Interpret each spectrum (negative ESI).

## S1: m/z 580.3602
59.0144	9	C2H3O2-
224.0694	9	C7H15NO5P-
281.2439	97
506.3240	100	C25H49NO7P- (C3H6O2 lost)
507.3204	9
Annotation: Tentatively the lipid LPC 18:1 (C26H52NO7P, [M+CH3COO]-). Observed at 2.3 min.

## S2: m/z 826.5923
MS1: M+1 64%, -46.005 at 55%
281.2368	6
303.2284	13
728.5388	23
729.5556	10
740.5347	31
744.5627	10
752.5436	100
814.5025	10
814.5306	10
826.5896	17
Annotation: Ion formula probably C46H85NO9P-. A better scan would help confirm this. Observed at 2.4 min.

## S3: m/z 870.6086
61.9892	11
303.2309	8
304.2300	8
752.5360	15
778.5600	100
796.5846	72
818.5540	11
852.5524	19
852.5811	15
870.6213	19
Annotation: Ion formula probably C48H87NO10P-. What was isolated is the M+2 isotope of that ion. Observed at 2.3 min.

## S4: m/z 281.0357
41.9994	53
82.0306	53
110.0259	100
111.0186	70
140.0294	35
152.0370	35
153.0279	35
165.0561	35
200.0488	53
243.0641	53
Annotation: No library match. Tentative formulas, best first: C8H14N2O5PS- (score 0.16, explains 78%). By mass alone: 111.0186 C4H3N2O2-, 82.0306 C4H4NO-. Observed at 2.6 min.

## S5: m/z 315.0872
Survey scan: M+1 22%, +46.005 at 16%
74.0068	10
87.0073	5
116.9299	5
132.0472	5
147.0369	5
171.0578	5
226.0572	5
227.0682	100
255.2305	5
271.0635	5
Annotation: Ion formula probably C17H15O6-. A better scan would help confirm this. Much of the strong signal is not assigned to this ion. Observed at 2.6 min.

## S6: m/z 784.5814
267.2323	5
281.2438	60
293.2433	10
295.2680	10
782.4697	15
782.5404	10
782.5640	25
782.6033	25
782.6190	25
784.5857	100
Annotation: Ion formula probably C44H83NO8P-. Observed at 2.3 min.

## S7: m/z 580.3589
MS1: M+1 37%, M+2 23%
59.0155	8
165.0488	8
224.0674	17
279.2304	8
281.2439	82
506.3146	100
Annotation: Ion formula probably C28H55NO9P-. Much of the strong signal is not assigned to this ion. Observed at 2.3 min.

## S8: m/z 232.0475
64.0077	33
66.0107	33
118.0310	100	C7H4NO-
118.0447	33
119.0330	33
161.0352	100	C8H5N2O2- (CHN3O lost)
189.0430	33	C8H5N4O2- (HNCO lost)
Annotation: Ion formula probably C9H6N5O3-. A better scan would help confirm this. Observed at 2.5 min.

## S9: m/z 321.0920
41.0028	16	C2HO-
46.9962	16	CH3S-
59.0144	32	C2H3O2-
61.9892	100
91.0508	16	C2H7N2O2-
199.0484	16	C6H15O3S2-
236.0807	16
Annotation: The ion is C12H21N2O4S2-. Likely class: Carboxylic acids and derivatives. A better scan would help confirm this. Observed at 2.6 min.

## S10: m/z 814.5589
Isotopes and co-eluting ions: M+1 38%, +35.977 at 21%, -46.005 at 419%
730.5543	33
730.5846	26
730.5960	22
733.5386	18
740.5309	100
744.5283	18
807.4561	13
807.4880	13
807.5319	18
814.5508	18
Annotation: Ion formula probably C44H81NO10P-. Observed at 2.4 min.

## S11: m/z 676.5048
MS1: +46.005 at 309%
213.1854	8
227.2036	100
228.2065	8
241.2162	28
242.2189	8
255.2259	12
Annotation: Ion formula probably C40H71NO5P-. This ion alone may not settle the call. Observed at 2.5 min.

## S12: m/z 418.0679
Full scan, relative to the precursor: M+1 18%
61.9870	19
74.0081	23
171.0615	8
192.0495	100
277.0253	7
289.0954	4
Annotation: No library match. Tentative formulas, best first: C16H15F3N3O5S- (score 0.36, explains 94%). Observed at 2.5 min.

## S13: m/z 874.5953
141.0154	7
281.2462	11	C18H33O2-
327.2287	9	C15H36O5P-
490.3273	4	C25H49NO6P-
506.2924	4	C24H45NO8P-
506.3303	11
716.5281	4	C39H75NO8P-
800.5632	100
801.5415	9	C47H78O8P- (C3H7NO lost)
874.5894	35	C50H85NO9P- (precursor)
Annotation: Ion formula probably C50H85NO9P-. Observed at 2.3 min.

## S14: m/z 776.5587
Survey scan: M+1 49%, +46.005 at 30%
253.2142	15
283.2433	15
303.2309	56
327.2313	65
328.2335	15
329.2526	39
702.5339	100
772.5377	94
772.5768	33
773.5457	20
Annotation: Ion formula probably C45H79NO7P-. Observed at 2.3 min.

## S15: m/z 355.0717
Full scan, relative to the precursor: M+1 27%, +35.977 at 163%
61.9836	33
174.0517	100
263.0385	33	C13H11O4S- (C3H5N2Na lost)
281.0460	33
Annotation: [M+Na-2H]- of C16H18N2O4S; probably Penicillin G, CC1(C)SC2C(NC(=O)Cc3ccccc3)C(=O)N2C1C(=O)O or a near isomer. This ion alone may not settle the call. Observed at 2.5 min.

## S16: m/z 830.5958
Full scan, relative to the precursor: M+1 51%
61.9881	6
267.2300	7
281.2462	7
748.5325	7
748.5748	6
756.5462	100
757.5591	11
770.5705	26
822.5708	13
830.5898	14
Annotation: Ion formula probably C45H85NO10P-. Much of the strong signal is not assigned to this ion. Observed at 2.4 min.

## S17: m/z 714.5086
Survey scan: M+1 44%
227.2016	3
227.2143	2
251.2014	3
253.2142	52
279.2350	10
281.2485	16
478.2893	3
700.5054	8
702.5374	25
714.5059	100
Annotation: The ion is C39H73NO8P-. A better scan would help confirm this. Observed at 2.4 min.

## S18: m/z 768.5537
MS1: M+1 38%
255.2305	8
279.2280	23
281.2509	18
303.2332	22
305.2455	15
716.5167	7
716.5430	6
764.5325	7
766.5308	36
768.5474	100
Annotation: The ion is C43H79NO8P-. Observed at 2.4 min.

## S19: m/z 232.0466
118.0295	50	C7H4NO-
119.0377	100
161.0424	50
162.0318	50	C7H4N3O2- (C2H2N2O lost)
189.0392	50
Annotation: Ion formula probably C9H6N5O3-. A better scan would help confirm this. Observed at 2.4 min.
Chance of each structure for C9H7N5O3 [M-H]-: N-carbamoyl-2-oxo-1H-pyrido[3,4-b]pyrazine-3-carboxamide, NC(=O)NC(=O)c1nc2cnccc2[nH]c1=O: 15%; none of these: 85%

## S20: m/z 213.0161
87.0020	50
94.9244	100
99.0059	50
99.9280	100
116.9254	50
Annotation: Reads as inorganic or metal-containing ion. The spectrum may be mixed. Observed at 2.7 min.

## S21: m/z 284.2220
61.9859	20
74.0238	100	C2H4NO2-
121.0282	20	C7H5O2-
Annotation: The ion is C16H30NO3-. Likely class: Carboxylic acids and derivatives. A better scan would help confirm this. Observed at 2.3 min.

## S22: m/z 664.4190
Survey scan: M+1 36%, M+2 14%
125.0886	12
168.0372	6
169.0826	12
201.1134	100	C10H17O4-
255.2307	42	C16H31O2-
480.3107	12	C23H47NO7P-
605.3330	12
650.3892	18
650.4286	12
664.4181	72	C33H63NO10P- (precursor)
Annotation: Tentatively the lipid PC 25:1;O2 (C33H64NO10P, [M-H]-). Observed at 2.4 min.

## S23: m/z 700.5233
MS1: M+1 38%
78.9597	12	O3P-
227.2060	12
251.1948	12
253.2166	100	C16H29O2-
254.2260	12
255.2374	25
281.2487	87	C18H33O2-
282.2511	25
417.2383	12	C21H38O6P-
418.2464	12
Annotation: Likely formula C39H76NO7P ([M-H]-, ion C39H75NO7P-). Likely class: Glycerophospholipids. A better scan would help confirm this. Observed at 2.4 min.

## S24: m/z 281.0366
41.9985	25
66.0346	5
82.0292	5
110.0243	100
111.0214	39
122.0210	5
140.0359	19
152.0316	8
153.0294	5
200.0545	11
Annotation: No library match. Tentative formulas, best first: C8H14N2O5PS- (score 0.10, explains 86%). Observed at 2.7 min.

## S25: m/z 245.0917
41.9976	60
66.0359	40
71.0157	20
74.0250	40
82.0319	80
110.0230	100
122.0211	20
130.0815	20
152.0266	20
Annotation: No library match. No confident formula. By mass alone: 74.0250 C2H4NO2-, 66.0359 C4H4N-. The spectrum may be mixed. Observed at 2.6 min.

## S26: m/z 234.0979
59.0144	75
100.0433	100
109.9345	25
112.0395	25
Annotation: Ion formula probably C9H16NO6-. The spectrum may be mixed. Observed at 2.6 min.

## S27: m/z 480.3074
61.9881	25
74.0262	25
235.1338	25	C14H19O3-
235.1489	75
242.0726	25
255.2283	100
283.2623	75	C18H35O2-
Annotation: Ion formula probably C23H47NO7P-. Observed at 2.3 min.

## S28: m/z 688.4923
201.1134	9	C10H17O4-
227.1996	19	C14H27O2-
241.2120	4
253.2165	85	C16H29O2-
254.2214	4
255.2306	11	C16H31O2-
255.2463	9
281.2462	4	C18H33O2-
664.4178	14
688.4858	100	C37H71NO8P- (precursor)
Annotation: Likely formula C37H72NO8P ([M-H]-, ion C37H71NO8P-). Likely class: Glycerophospholipids. Observed at 2.4 min.

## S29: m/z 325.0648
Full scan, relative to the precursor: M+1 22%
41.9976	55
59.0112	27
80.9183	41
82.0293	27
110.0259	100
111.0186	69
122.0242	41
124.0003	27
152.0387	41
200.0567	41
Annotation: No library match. No confident formula. By mass alone: 111.0186 C4H3N2O2-. Observed at 2.6 min.

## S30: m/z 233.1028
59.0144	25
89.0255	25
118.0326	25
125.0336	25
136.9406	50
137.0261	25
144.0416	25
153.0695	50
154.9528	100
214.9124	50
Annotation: Ion formula probably C11H13N4O2-. A better scan would help confirm this. The spectrum may be mixed. Observed at 2.3 min.

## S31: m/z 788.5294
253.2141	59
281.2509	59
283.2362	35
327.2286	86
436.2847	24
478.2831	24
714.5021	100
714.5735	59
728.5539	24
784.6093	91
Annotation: Ion formula probably C45H75NO8P-. A better scan would help confirm this. Observed at 2.3 min.

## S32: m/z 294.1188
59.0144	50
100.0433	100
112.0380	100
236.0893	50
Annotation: Ion formula probably C11H20NO8-. This ion alone may not settle the call. The spectrum may be mixed. Observed at 2.7 min.

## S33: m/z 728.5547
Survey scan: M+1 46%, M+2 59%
253.2186	15	C16H29O2-
255.2328	8	C16H31O2-
267.2323	4	C17H31O2-
279.2327	8	C18H31O2-
281.2509	66	C18H33O2-
282.2557	6
464.2973	4
464.3246	4
728.5654	100	C41H79NO7P- (precursor)
Annotation: Likely formula C41H80NO7P ([M-H]-, ion C41H79NO7P-). A better scan would help confirm this. Observed at 2.4 min.

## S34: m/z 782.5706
267.2346	50	C17H31O2-
279.2327	50	C18H31O2-
281.2462	100	C18H33O2-
293.2385	50
305.2430	50
306.2430	50	C19H32NO2-
700.4681	50
700.5314	100	C39H75NO7P- (C5H6O lost)
730.5350	50	C40H77NO8P- (C4H4 lost)
730.5692	50
Annotation: Likely formula C44H82NO8P ([M-H]-, ion C44H81NO8P-). Likely class: Glycerophospholipids. Observed at 2.3 min.

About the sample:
Organism or sample type: Homo sapiens
MS platform: ABI Sciex 6600 TripleTOF
Preparation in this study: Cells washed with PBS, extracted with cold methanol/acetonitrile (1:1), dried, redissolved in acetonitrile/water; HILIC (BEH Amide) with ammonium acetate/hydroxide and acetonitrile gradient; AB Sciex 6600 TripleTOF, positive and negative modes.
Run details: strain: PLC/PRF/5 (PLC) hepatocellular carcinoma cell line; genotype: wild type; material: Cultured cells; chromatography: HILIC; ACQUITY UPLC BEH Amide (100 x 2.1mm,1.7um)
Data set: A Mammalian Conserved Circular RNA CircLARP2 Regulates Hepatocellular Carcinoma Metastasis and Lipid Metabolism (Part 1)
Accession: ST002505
